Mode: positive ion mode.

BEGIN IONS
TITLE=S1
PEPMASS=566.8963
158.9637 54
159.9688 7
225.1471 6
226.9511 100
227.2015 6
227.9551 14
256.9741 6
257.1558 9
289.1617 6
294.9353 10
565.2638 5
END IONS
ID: Likely inorganic or metal-containing ion. Estimated probability 0.80. Observed at 36.8 min.

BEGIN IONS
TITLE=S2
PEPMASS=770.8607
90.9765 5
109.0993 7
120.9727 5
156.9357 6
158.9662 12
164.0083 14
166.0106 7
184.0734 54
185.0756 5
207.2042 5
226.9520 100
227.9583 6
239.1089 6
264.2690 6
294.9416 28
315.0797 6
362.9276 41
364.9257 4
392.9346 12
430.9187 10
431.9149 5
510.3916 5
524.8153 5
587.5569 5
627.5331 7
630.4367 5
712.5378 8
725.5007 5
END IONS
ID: Likely salt cluster ion: C11H7O18F6Na10+. This scan alone may not settle the call. Estimated probability 0.88. Observed at 36.9 min.

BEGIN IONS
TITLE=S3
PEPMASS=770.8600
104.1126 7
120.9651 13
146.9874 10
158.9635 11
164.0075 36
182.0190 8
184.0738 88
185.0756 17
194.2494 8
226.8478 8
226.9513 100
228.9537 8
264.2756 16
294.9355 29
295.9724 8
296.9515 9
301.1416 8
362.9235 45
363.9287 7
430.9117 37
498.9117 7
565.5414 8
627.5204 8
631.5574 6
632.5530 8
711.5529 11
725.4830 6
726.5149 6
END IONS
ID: Likely salt cluster ion: C11H7O18F6Na10+. This scan alone may not settle the call. Estimated probability 0.88. Observed at 36.6 min.

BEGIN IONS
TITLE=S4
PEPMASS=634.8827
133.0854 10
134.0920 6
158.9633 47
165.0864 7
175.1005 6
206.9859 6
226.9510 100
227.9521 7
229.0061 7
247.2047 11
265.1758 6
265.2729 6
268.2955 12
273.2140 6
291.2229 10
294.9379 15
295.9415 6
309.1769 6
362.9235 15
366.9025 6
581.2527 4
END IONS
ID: Likely inorganic or metal-containing ion. Estimated probability 0.80. Observed at 36.7 min.

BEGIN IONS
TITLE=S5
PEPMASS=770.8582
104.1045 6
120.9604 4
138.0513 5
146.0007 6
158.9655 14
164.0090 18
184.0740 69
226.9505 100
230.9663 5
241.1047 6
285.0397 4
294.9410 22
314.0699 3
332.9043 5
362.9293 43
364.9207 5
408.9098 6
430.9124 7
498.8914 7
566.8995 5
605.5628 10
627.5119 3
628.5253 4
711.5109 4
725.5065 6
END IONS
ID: Likely salt cluster ion: C11H7O18F6Na10+. This scan alone may not settle the call. Estimated probability 0.88. Observed at 36.8 min.

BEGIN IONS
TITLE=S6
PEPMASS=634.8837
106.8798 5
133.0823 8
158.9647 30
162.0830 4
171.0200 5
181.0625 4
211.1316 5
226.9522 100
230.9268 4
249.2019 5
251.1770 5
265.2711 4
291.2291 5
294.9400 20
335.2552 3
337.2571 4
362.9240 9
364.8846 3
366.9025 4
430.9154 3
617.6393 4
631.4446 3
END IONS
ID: Likely inorganic or metal-containing ion. Estimated probability 0.80. Observed at 36.7 min.

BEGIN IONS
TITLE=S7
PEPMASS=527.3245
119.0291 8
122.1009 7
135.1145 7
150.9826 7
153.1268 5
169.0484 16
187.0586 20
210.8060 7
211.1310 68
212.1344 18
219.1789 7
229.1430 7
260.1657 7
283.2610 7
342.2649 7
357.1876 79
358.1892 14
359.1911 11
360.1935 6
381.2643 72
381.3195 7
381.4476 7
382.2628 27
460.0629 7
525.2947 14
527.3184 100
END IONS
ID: Tentatively Rha-C10-C10, CCCCCCCC(CC(=O)O)OC(=O)CC(CCCCCCC)OC1OC(C)C(O)C(O)C1O or a related isomer (C26H48O9, [M+Na]+). This ion alone may not settle the call. Estimated probability 0.56. Observed at 36.9 min.
Peaks: m/z 527.3184 C26H48NaO9+ precursor | m/z 283.2610 C18H35O2+ | m/z 153.1268 C10H17O+

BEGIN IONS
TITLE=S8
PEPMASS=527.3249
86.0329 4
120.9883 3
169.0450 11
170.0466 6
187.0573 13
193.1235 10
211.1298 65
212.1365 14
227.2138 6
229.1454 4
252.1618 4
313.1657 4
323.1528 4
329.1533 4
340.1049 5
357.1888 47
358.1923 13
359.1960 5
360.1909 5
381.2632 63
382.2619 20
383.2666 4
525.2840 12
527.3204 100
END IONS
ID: [M+Na]+ of C26H48O9; probably Rha-C10-C10, CCCCCCCC(CC(=O)O)OC(=O)CC(CCCCCCC)OC1OC(C)C(O)C(O)C1O or a near isomer. Likely class: Fatty Acyls. Estimated probability 0.79. Observed at 36.9 min.
Possible structures for C26H48O9 [M+Na]+ (probability): 79% Rha-C10-C10, CCCCCCCC(CC(=O)O)OC(=O)CC(CCCCCCC)OC1OC(C)C(O)C(O)C1O | 21% something else
Peaks: m/z 527.3204 C26H48NaO9+ precursor | m/z 313.1657 C16H25O6+ | m/z 229.1454 C12H21O4+ | m/z 211.1298 C10H20NaO3+ | m/z 193.1235 C12H17O2+ | m/z 187.0573 C6H12NaO5+ | m/z 120.9883 C4H2NaO3+

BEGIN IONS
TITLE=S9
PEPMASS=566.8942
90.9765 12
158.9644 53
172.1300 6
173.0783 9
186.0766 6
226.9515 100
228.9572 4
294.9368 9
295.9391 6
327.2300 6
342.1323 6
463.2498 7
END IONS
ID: Likely inorganic or metal-containing ion. Estimated probability 0.80. Observed at 36.7 min.

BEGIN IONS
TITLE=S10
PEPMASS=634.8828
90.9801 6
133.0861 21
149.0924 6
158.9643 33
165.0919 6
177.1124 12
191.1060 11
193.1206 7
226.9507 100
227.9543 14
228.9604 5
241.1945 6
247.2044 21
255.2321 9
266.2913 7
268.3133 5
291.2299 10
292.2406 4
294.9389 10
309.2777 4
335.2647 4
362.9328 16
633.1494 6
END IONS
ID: Likely inorganic or metal-containing ion. This scan alone may not settle the call. Estimated probability 0.77. Observed at 36.8 min.

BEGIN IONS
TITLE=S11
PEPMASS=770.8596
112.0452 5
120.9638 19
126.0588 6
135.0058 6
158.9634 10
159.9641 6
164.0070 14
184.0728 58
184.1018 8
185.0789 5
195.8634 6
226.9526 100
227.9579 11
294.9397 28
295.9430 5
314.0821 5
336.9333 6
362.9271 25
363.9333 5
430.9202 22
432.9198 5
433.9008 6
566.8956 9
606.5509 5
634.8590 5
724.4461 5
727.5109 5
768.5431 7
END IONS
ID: Likely salt cluster ion: C11H7O18F6Na10+. This scan alone may not settle the call. Estimated probability 0.88. Observed at 36.7 min.

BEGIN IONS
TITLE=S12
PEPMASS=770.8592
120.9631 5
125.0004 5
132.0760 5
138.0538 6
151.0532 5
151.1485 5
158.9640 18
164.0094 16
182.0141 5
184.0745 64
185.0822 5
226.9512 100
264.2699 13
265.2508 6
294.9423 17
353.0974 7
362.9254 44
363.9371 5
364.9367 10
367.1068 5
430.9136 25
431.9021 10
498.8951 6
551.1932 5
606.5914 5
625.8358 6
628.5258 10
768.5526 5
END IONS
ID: Likely salt cluster ion: C11H7O18F6Na10+. This scan alone may not settle the call. Estimated probability 0.88. Observed at 36.7 min.

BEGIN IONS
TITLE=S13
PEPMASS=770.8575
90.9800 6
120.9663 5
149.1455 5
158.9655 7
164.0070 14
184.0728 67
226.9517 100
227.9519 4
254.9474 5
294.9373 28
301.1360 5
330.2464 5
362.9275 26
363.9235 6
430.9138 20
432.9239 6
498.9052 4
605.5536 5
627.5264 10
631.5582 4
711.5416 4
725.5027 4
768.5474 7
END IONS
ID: Likely salt cluster ion: C11H7O18F6Na10+. Estimated probability 0.90. Observed at 36.7 min.

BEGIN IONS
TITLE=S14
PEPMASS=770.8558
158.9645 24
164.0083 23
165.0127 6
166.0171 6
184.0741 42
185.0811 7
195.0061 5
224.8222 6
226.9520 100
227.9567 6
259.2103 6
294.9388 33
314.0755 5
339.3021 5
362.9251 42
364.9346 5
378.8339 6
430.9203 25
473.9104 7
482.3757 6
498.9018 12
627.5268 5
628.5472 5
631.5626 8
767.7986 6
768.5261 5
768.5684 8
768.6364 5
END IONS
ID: Likely salt cluster ion: C11H7O18F6Na10+. This scan alone may not settle the call. Estimated probability 0.88. Observed at 36.8 min.

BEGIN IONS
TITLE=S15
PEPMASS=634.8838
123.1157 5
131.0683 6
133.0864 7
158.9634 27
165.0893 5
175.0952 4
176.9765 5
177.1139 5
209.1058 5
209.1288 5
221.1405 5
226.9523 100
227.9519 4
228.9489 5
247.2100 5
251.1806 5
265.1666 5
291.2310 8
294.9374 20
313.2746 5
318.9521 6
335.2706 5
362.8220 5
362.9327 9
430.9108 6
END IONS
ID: Likely inorganic or metal-containing ion. Estimated probability 0.80. Observed at 36.7 min.

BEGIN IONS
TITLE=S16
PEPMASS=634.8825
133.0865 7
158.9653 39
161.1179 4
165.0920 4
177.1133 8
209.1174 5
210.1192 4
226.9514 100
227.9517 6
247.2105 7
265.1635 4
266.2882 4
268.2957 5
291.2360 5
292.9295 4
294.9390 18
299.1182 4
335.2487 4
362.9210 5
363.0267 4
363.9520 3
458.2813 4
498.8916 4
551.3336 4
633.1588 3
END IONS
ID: Likely inorganic or metal-containing ion. Estimated probability 0.80. Observed at 36.9 min.

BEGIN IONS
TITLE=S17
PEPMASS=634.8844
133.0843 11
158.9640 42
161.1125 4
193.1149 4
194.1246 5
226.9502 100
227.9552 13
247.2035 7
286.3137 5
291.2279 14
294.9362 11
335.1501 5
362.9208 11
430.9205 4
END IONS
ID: Likely inorganic or metal-containing ion. Estimated probability 0.80. Observed at 36.8 min.

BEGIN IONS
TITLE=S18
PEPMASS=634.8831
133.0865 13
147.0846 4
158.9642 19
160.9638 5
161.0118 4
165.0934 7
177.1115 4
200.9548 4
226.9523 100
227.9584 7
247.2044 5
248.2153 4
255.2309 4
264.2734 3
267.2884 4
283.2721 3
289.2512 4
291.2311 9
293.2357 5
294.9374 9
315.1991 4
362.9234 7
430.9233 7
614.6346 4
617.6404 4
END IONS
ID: Likely inorganic or metal-containing ion. Estimated probability 0.80. Observed at 36.8 min.

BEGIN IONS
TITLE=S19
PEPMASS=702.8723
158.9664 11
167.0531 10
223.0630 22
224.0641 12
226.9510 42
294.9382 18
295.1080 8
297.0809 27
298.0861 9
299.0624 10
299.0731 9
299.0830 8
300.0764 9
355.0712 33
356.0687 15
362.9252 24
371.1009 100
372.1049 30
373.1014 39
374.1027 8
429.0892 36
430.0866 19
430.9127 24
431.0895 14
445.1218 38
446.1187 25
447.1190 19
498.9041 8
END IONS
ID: Likely salt cluster ion: C10H6O16F6Na9+. This scan alone may not settle the call. Estimated probability 0.86. Observed at 36.8 min.

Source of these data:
Species: Pseudomonas aeruginosa
Acquired on: maXis
Preparation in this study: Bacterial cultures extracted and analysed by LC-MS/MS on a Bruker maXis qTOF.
Treatment: phenazine-1-carboxylic acid
Genotype: phzF2 transposon insertion mutant
Strain: PAO1 phzF2 transposon mutant
Study: Paeruginosa PAO1 - PhzF2 metabolomics
Accession: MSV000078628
